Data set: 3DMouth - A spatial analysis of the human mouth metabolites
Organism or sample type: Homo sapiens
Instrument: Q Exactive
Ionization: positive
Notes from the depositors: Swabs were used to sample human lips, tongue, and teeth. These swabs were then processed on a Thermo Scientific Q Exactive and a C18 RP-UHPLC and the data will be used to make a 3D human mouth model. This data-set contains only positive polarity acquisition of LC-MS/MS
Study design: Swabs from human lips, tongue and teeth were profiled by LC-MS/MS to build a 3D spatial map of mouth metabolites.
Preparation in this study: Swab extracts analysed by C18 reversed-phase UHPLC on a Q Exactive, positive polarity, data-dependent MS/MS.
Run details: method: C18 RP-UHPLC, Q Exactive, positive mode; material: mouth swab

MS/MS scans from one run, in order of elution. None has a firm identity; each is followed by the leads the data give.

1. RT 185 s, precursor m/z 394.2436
strong (>30%): 394.2438 [precursor] 349.1855 [C16H29O8+ (loss of C2H7N)] 155.0702 173.0809
medium (5-30%): 217.1069 [C10H17O5+] 261.1329 [C12H21O6+] 111.0442 [C6H7O2+] 350.1902 89.0610 [C4H9O2+]
weak (<5%): 305.1623 [C14H25O7+ (loss of C4H11NO)] 156.0754 123.0931 101.0611 262.1413 259.1121 88.0766 143.0719 127.0767 129.0555 137.0614 99.0451 83.0503
Identity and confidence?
Tentative composition C18H36NO8+. This scan alone may not settle the call.

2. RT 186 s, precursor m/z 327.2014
strong (>30%): 89.0602 [C4H9O2+] 133.0860 151.0866
medium (5-30%): 177.1121 [C8H17O4+] 327.2006 [precursor] 123.0919 134.0910
weak (<5%): 90.0646 149.0710 87.0446 101.0601 152.0901 106.0668 124.0775 256.1487 107.0706 283.1796 239.1535 103.0770
What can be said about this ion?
Likely heptaethylene glycol, OCCOCCOCCOCCOCCOCCOCCO (C14H30O8, [M+H]+). Likely class: Organooxygen compounds.
Ranked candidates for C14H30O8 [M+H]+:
- heptaethylene glycol, OCCOCCOCCOCCOCCOCCOCCO (0.84)
- other (0.16)

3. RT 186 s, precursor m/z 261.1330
strong (>30%): 155.0702 114.0552
medium (5-30%): 261.1330 [precursor] 173.0809 111.0443 [C6H7O2+] 83.0497 [C5H7O+] 156.0736 129.0547 [C6H9O3+] 127.0755 [C7H11O2+] 217.1069 [C10H17O5+ (loss of C2H4O)] 89.0602 [C4H9O2+]
weak (<5%): 99.0444 [C5H7O2+] 113.0601 101.0601 149.0232 149.0714 85.0653 115.0587 123.0918 174.0843 87.0445 187.0504
What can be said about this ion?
Tentatively 1,4,7,10-tetraoxacyclohexadecane-11,16-dione, O=C1CCCCC(=O)OCCOCCOCCO1 (C12H20O6, [M+H]+).
Ranked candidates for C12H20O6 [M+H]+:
- 1,4,7,10-tetraoxacyclohexadecane-11,16-dione, O=C1CCCCC(=O)OCCOCCOCCO1 (0.54)
- other (0.46)

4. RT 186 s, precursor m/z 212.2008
strong (>30%): 212.2008 [precursor] 130.1227 [C7H16NO+ (loss of C6H10)] 112.1124 [C7H14N+]
medium (5-30%): 83.0861 [C6H11+] 100.1125 [C6H14N+] 113.0600 85.0653 [C5H9O+] 113.1157
weak (<5%): 131.1263 88.0761 149.0707 81.0704 99.0807 84.0814 101.1157 84.0895 114.0636 130.0861 98.0967 131.0704 195.1980
Annotation?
Ion C13H26NO+, likely [M+H]+ of C13H25NO; structure open.

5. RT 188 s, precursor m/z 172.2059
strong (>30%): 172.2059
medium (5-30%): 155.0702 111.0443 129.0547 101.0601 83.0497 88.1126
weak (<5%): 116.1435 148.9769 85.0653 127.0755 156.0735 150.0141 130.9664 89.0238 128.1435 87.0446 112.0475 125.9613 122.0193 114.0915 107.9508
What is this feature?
Tentative composition C11H26N+. This spectrum alone may not be enough to confirm it.

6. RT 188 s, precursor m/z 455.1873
strong (>30%): 455.1883 [precursor]
medium (5-30%): 89.0602 [C4H9O2+] 133.0859 219.0762 103.0756 [C5H11O2+]
weak (<5%): 177.1121 [C8H17O4+] 87.0446 [C4H7O2+] 117.0912 [C6H13O2+] 239.0884 155.0704 113.0600 [C6H9O2+] 173.0812 217.1080 86.0969 283.1790 [C12H27O7+] 131.0720 [C6H11O3+] 147.1037 [C7H15O3+] 371.2337 175.0988 [C8H15O4+] 237.0913 99.0452 261.1350
Best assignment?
Tentatively 1,4,7,14,17,20-hexaoxacyclohexacosane-8,13,21,26-tetrone, O=C1CCCCC(=O)OCCOCCOC(=O)CCCCC(=O)OCCOCCO1 (C20H32O10, [M+Na]+). Likely class: Carboxylic acids and derivatives. This ion alone may not settle the call.

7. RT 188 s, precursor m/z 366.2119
strong (>30%): 101.0601 [C5H9O2+] 155.0702 350.1889 156.0736 89.0602 [C4H9O2+] 173.0808 103.0757 [C5H11O2+]
medium (5-30%): 174.0841 351.1911 218.1104 262.1365 99.0445 [C5H7O2+] 133.0859 217.1069 [C10H17O5+] 157.0773 123.0918 111.0443 [C6H7O2+] 175.0882 147.1016 [C7H15O3+] 263.1385 219.1120 87.0446 [C4H7O2+]
Annotation?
Tentative composition C16H32NO8+.

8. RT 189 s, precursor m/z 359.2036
strong (>30%): 359.2038 [precursor]
medium (5-30%): 317.1568 [C13H26NaO7+ (loss of C3H6)]
weak (<5%): 318.1604
What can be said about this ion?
Ion C16H32NaO7+, likely [M+Na]+ of C16H32O7; structure open. This scan alone may not settle the call.
Ranked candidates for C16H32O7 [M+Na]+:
- C=CCOCCOCCOCCOCCOCCOCCOC (0.20)
- other (0.80)

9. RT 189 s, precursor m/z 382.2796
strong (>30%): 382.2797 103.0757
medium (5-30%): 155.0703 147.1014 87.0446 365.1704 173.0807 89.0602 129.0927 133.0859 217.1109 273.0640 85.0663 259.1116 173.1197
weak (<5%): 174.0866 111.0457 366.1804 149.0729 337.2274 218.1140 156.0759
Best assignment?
Small ions: 89.0602 C4H9O2+, 87.0446 C4H7O2+. Often a marker: 89.0602 (polyethylene glycol unit); isomers are possible. Formula candidates: C18H40NO7+ (score 0.39, explains 64%).

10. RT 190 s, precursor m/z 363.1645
strong (>30%): 173.0808 155.0702 217.1069 [C10H17O5+]
medium (5-30%): 111.0443 [C6H7O2+] 174.0841 129.0547 [C6H9O3+] 101.0601 [C5H9O2+] 218.1103 259.1075 83.0497 [C5H7O+]
weak (<5%): 193.0971 199.0964 241.0968 156.0735 149.0709 345.1541 277.1543 347.1599 303.1337 147.0651 321.1444 89.0602
Which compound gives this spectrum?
Tentatively O=C(O)CCCCC(=O)OCCOCCOC(=O)CCCCC(=O)O (C16H26O9, [M+H]+). Likely class: Carboxylic acids and derivatives.
Ranked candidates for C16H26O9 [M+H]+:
- O=C(O)CCCCC(=O)OCCOCCOC(=O)CCCCC(=O)O (0.57)
- other (0.43)

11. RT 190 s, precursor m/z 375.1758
strong (>30%): 194.0697 303.1002 88.0772 103.0767 [C5H11O2+] 155.0714 89.0606 [C4H9O2+]
medium (5-30%): 357.1098 201.0662 [C11H14KO+] 149.0721 [C8H14K+] 273.0676 301.1672 99.0451 [C5H7O2+] 232.0732 275.0653 277.0602 123.1183 [C9H15+] 100.0765 173.0827 123.0929
Annotation?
Tentative composition C16H32KO7+. This ion alone may not settle the call.

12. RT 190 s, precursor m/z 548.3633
strong (>30%): 103.0758 [C5H11O2+] 147.1015 [C7H15O3+] 89.0603 [C4H9O2+] 133.0860
medium (5-30%): 177.1121 [C8H17O4+] 104.0793 148.1050
weak (<5%): 193.1001 [C15H13+] 87.0455 117.0922 341.2235 134.0910 123.0931 548.3649 [precursor] 90.0639 489.2879 191.1300 149.0724 239.1534 219.0782 253.1660 209.1409
Identity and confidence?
Tentatively COCCOCCOCCOCCOCCOCCOCCOCCOCCOCCOCCOC (C24H50O12, [M+NH4]+). Likely class: Organooxygen compounds.
Ranked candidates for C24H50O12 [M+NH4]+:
- COCCOCCOCCOCCOCCOCCOCCOCCOCCOCCOCCOC (0.56)
- other (0.44)

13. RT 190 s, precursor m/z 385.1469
strong (>30%): 385.1467 [precursor]
medium (5-30%): 89.0602 [C4H9O2+] 103.0757 [C5H11O2+] 133.0860
weak (<5%): 257.1007 147.1016 [C7H15O3+] 87.0446 [C4H7O2+] 259.0756 177.1121 [C8H17O4+] 152.0705 134.0910 149.0710 90.0644 129.0928 [C7H13O2+] 155.0703 123.0920 131.0721 [C6H11O3+] 343.1690 213.0765
Identity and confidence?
Ion C16H26NaO9+, likely [M+Na]+ of C16H26O9; structure open. This ion alone may not settle the call.

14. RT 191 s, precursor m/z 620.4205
strong (>30%): 103.0757 [C5H11O2+] 147.1015 [C7H15O3+]
medium (5-30%): 620.4215 [precursor] 89.0602 [C4H9O2+] 133.0860 104.0791
weak (<5%): 117.0913 [C6H13O2+] 148.1048 193.0969 87.0445 177.1128 447.3492
Annotation?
Ion C28H62NO13+, likely [M+NH4]+ of C28H58O13; structure open. Likely class: Organooxygen compounds.
Ranked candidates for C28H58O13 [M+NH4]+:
- COCCOCCOCCOCCOCCOCCOCCOCCOCCOCCOCCOCCOC(C)C (0.30)
- CCCOCCOCCOCCOCCOCCOCCOCCOCCOCCOCCOCCOCCOC (0.13)
- CCOCCOCCOCCOCCOCCOCCOCCOCCOCCOCCOCCOCCOCC (0.05)
- other (0.52)

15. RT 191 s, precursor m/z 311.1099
strong (>30%): 311.1098 [precursor]
medium (5-30%): 103.0757 [C5H11O2+] 89.0602 [C4H9O2+] 133.0859
weak (<5%): 147.1015 [C7H15O3+] 131.1067 [C7H15O2+] 87.0810 [C5H11O+] 104.0789 87.0446 [C4H7O2+] 80.0550 183.0626 [C7H12NaO4+] 177.1125 [C8H17O4+] 102.0678 149.0710 295.2118 90.0635 124.0811 175.1325 253.1638 101.0603 123.0917 193.0972
What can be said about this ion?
Ion C13H20NaO7+, likely [M+Na]+ of C13H20O7; structure open. This ion alone may not settle the call.
